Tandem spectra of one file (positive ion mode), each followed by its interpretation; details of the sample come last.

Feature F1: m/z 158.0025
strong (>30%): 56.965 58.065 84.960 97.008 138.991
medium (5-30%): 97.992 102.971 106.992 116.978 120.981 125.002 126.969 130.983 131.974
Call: Likely calcium adduct ion: CaC8H6O+. (p = 0.54). Retention 94 s.

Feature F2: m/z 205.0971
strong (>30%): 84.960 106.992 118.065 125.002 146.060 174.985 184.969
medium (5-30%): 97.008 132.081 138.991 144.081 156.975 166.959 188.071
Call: Precursor loses NH3 to 188.071. Ion formula C11H13N2O2+; adduct and structure open. A better scan would help confirm this. Much of the strong signal is not assigned to this ion. Retention 117 s.

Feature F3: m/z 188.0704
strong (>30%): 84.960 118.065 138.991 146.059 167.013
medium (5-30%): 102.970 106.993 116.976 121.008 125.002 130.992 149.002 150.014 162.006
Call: Ion formula C11H10NO2+; adduct and structure open. A better scan would help confirm this. Much of the strong signal is not assigned to this ion. Retention 118 s.

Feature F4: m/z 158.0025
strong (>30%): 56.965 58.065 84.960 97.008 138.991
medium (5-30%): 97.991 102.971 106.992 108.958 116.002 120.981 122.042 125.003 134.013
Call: Likely calcium adduct ion: CaC8H6O+. (p = 0.54). Retention 26 s.

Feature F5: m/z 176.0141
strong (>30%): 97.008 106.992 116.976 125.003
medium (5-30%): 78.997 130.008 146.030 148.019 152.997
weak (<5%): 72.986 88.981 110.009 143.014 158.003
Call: Likely calcium adduct ion: CaC8H8O2+. (p = 0.65). Retention 62 s.

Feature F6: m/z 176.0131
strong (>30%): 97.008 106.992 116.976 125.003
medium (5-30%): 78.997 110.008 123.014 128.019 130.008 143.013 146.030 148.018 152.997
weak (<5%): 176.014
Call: Precursor loses CO to 148.018. Ranked ion formulas (unconfirmed): C7H7NNaOS+ 0.11. Retention 57 s.

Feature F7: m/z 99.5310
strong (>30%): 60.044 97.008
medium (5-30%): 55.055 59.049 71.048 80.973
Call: Not annotated. Retention 74 s.

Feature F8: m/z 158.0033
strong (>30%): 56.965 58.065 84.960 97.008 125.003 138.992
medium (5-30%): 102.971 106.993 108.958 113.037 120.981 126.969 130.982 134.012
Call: Likely calcium adduct ion: CaC8H6O+. (p = 0.54). Retention 96 s.

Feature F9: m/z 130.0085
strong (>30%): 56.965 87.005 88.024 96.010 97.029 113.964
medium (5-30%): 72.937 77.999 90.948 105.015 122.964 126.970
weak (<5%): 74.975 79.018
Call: Precursor loses HNCO to 87.005. Small ions: 97.029 C5H5O2+. Retention 191 s.

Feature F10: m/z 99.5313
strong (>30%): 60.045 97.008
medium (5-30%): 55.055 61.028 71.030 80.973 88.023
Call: Unassigned. Retention 65 s.

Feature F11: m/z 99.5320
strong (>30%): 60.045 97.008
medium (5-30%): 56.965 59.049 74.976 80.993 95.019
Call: No annotation. Retention 69 s.

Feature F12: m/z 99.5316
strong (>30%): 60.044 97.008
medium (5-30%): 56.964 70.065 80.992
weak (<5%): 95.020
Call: No annotation. Retention 159 s.

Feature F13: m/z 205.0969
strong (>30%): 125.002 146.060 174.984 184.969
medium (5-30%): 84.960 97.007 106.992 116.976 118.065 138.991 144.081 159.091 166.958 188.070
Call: Fragments: 188.070 C11H10NO2+, 146.060 C9H8NO+, 118.065 C8H8N+. [M+H]+ of C11H12N2O2; probably Tryptophan, NC(Cc1c[nH]c2ccccc12)C(=O)O or a near isomer. Much of the strong signal is not assigned to this ion. Retention 120 s.

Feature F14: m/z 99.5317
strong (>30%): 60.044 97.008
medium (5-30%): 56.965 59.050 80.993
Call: Unknown. Retention 83 s.

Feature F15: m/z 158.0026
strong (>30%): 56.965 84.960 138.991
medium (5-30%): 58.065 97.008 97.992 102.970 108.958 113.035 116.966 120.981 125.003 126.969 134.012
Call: Likely calcium adduct ion: CaC8H6O+. (p = 0.54). Retention 31 s.

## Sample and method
Organism: Taonia atomaria
MS platform: LCMS-qTOF
Preparation in this study: Algal surface extracted for 5 s in methanol; analysed by LC-qTOF mass spectrometry.
Sample metadata: material: algal surface extract; extract: methanol, 5 s surface dip
Project: Taonia atomaria EMPREINTES project
